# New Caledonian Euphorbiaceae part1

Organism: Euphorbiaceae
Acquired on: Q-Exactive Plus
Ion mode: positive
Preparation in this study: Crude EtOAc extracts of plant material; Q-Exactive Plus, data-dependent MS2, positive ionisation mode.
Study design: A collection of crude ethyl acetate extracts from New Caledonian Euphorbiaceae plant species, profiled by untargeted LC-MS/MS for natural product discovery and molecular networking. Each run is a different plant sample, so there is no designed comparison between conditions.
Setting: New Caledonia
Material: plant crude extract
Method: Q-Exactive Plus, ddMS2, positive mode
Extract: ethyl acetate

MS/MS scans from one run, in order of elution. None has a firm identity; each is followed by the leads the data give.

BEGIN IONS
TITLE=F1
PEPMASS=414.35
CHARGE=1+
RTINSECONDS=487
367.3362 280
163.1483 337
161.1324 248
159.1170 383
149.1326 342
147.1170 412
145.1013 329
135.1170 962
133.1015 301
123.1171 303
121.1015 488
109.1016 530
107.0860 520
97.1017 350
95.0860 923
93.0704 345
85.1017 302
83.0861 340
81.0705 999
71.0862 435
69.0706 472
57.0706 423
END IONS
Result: By mass alone: 135.1170 C10H15+, 109.1016 C8H13+, 107.0860 C8H11+, 95.0860 C7H11+, 81.0705 C6H9+.

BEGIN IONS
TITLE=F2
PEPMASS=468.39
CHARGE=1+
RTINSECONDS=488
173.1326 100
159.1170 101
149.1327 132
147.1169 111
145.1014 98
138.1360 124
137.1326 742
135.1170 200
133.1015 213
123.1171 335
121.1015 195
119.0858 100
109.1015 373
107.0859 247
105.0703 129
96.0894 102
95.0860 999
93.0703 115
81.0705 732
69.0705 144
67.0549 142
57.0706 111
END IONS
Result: By mass alone: 137.1326 C10H17+, 123.1171 C9H15+, 109.1015 C8H13+, 95.0860 C7H11+, 81.0705 C6H9+.

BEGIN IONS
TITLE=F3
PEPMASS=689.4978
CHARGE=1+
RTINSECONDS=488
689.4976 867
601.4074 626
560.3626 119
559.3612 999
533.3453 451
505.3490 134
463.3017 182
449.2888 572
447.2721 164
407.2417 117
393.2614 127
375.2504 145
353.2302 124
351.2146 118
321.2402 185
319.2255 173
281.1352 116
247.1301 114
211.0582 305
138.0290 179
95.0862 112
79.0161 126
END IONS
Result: By mass alone: 95.0862 C7H11+.

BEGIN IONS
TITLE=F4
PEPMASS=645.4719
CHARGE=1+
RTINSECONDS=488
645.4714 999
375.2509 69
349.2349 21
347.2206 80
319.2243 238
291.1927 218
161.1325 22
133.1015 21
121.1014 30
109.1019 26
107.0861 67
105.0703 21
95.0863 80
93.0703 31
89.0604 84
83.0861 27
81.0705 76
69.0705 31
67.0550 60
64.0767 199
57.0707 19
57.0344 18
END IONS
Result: By mass alone: 107.0861 C8H11+, 95.0863 C7H11+, 89.0604 C4H9O2+, 81.0705 C6H9+, 67.0550 C5H7+. Commonly read as 89.0604 (polyethylene glycol unit), though other structures fit.

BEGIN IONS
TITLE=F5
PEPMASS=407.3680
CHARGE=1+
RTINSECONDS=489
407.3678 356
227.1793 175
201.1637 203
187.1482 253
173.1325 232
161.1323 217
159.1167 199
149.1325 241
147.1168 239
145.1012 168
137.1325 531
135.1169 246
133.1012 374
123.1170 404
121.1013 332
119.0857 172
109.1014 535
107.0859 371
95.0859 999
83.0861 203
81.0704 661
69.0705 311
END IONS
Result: By mass alone: 137.1325 C10H17+, 123.1170 C9H15+, 109.1014 C8H13+, 95.0859 C7H11+, 81.0704 C6H9+.

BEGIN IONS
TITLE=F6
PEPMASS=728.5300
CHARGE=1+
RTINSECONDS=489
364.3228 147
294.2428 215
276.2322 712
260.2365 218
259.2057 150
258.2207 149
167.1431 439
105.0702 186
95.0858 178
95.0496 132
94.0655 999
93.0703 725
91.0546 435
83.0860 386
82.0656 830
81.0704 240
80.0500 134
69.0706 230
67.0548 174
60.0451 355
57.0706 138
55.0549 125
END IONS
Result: By mass alone: 167.1431 C11H19O+, 94.0655 C6H8N+, 93.0703 C7H9+, 91.0546 C7H7+, 82.0656 C5H8N+. Commonly read as 91.0546 (benzyl or tropylium), though other structures fit.

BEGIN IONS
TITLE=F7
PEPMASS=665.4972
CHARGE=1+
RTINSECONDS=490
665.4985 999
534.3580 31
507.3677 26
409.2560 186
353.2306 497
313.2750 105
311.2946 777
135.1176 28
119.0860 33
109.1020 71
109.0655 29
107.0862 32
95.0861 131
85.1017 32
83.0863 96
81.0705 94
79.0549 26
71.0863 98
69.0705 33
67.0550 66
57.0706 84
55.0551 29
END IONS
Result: By mass alone: 95.0861 C7H11+, 83.0863 C6H11+, 81.0705 C6H9+, 71.0863 C5H11+, 57.0706 C4H9+.

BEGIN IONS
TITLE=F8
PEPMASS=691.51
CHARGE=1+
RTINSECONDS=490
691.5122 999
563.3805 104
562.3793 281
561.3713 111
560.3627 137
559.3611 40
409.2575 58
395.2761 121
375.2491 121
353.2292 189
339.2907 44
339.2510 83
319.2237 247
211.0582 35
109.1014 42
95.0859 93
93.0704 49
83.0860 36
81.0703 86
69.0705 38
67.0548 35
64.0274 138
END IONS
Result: By mass alone: 109.1014 C8H13+, 95.0859 C7H11+, 93.0704 C7H9+, 81.0703 C6H9+, 69.0705 C5H9+.

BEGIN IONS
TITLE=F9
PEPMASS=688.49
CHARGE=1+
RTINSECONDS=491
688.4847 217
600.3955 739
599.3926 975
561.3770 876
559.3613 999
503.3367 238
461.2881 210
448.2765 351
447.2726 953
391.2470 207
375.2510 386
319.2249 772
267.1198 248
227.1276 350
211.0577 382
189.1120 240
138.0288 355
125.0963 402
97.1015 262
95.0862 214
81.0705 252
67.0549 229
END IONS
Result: By mass alone: 125.0963 C8H13O+, 97.1015 C7H13+, 95.0862 C7H11+, 81.0705 C6H9+, 67.0549 C5H7+.

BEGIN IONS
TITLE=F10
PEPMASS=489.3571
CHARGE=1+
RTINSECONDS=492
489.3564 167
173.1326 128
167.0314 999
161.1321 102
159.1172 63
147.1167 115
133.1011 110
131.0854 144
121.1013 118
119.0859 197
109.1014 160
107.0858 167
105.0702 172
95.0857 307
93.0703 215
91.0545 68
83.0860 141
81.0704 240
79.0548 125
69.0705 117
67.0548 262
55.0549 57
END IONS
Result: By mass alone: 119.0859 C9H11+, 95.0857 C7H11+, 93.0703 C7H9+, 81.0704 C6H9+, 67.0548 C5H7+.

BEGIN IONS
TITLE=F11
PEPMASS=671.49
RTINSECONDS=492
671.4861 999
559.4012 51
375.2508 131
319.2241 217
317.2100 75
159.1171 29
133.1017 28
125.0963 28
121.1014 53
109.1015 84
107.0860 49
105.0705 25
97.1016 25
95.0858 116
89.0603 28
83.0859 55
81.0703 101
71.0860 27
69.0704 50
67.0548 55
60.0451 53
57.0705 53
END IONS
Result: By mass alone: 109.1015 C8H13+, 95.0858 C7H11+, 83.0859 C6H11+, 81.0703 C6H9+, 67.0548 C5H7+.

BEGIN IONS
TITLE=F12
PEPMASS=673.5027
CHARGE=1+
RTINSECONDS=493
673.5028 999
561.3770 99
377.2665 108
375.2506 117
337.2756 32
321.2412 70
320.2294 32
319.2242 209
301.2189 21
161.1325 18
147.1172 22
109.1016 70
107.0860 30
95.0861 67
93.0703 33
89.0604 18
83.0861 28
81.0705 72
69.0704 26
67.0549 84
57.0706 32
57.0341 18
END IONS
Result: By mass alone: 109.1016 C8H13+, 95.0861 C7H11+, 93.0703 C7H9+, 81.0705 C6H9+, 67.0549 C5H7+.

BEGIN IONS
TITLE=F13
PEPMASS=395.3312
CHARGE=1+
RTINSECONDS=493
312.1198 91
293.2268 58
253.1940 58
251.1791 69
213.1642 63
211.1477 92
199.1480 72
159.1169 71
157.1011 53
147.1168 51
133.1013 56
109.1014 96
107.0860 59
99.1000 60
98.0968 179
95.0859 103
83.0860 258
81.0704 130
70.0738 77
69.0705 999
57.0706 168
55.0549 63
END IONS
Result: By mass alone: 98.0968 C6H12N+, 83.0860 C6H11+, 81.0704 C6H9+, 69.0705 C5H9+, 57.0706 C4H9+.

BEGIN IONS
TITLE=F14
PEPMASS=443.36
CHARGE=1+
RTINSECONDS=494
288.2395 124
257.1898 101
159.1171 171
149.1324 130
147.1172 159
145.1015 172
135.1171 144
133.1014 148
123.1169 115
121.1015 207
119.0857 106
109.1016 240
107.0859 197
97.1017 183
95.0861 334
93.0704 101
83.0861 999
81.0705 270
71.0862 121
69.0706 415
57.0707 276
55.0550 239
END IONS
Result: By mass alone: 95.0861 C7H11+, 83.0861 C6H11+, 81.0705 C6H9+, 69.0706 C5H9+, 57.0707 C4H9+.

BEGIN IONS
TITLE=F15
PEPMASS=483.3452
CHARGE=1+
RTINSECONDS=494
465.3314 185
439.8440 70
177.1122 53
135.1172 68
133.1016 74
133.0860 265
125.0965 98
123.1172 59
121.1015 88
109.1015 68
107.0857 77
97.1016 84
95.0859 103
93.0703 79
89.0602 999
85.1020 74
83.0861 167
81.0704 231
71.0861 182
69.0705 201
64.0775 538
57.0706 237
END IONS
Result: By mass alone: 133.0860 C6H13O3+, 89.0602 C4H9O2+, 81.0704 C6H9+, 69.0705 C5H9+, 57.0706 C4H9+. Commonly read as 133.0860 (polyethylene glycol unit), 89.0602 (polyethylene glycol unit), though other structures fit.

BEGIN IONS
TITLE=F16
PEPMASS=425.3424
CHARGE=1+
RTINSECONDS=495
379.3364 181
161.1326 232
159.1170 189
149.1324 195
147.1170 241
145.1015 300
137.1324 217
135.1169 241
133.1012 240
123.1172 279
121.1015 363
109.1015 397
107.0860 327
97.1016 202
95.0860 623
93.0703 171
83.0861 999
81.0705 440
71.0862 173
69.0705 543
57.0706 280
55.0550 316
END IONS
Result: By mass alone: 109.1015 C8H13+, 95.0860 C7H11+, 83.0861 C6H11+, 81.0705 C6H9+, 69.0705 C5H9+.

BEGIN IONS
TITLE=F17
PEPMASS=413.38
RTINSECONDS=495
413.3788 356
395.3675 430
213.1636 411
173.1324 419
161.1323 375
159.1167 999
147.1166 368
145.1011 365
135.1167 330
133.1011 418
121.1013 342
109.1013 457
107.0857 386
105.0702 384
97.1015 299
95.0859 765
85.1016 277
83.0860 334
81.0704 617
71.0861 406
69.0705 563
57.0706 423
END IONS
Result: By mass alone: 159.1167 C12H15+, 109.1013 C8H13+, 95.0859 C7H11+, 81.0704 C6H9+, 69.0705 C5H9+.

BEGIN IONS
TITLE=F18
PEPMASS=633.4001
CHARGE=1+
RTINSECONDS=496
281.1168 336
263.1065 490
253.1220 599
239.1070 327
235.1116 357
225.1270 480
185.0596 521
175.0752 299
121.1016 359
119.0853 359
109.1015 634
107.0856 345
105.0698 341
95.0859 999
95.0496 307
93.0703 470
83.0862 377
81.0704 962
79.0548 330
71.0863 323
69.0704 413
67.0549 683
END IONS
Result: By mass alone: 109.1015 C8H13+, 95.0859 C7H11+, 93.0703 C7H9+, 81.0704 C6H9+, 67.0549 C5H7+.

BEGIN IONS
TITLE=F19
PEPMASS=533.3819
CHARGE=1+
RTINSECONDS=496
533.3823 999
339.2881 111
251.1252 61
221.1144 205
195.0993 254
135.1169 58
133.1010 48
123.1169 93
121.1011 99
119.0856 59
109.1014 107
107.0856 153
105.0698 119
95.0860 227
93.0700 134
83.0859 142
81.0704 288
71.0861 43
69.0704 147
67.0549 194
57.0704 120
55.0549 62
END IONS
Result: By mass alone: 107.0856 C8H11+, 95.0860 C7H11+, 81.0704 C6H9+, 69.0704 C5H9+, 67.0549 C5H7+.

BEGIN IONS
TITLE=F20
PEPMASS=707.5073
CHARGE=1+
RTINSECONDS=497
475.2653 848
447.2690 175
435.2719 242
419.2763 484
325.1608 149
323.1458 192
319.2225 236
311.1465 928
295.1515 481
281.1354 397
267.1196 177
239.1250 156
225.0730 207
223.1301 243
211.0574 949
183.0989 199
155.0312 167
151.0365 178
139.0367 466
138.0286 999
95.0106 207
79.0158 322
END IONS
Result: Unknown.

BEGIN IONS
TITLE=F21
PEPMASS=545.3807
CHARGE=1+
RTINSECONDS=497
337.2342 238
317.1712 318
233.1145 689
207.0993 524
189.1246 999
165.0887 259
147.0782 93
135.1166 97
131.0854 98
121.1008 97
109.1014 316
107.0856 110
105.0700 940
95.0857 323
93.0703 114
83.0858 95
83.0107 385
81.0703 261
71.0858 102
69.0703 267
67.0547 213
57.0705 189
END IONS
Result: By mass alone: 109.1014 C8H13+, 105.0700 C8H9+, 95.0857 C7H11+, 81.0703 C6H9+, 69.0703 C5H9+.

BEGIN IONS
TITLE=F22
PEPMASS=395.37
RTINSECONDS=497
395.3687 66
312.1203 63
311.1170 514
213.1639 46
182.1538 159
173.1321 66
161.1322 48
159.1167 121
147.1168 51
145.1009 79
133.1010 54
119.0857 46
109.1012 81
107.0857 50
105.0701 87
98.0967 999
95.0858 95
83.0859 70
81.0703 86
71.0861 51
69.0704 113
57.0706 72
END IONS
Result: By mass alone: 159.1167 C12H15+, 105.0701 C8H9+, 98.0967 C6H12N+, 95.0858 C7H11+, 69.0704 C5H9+.
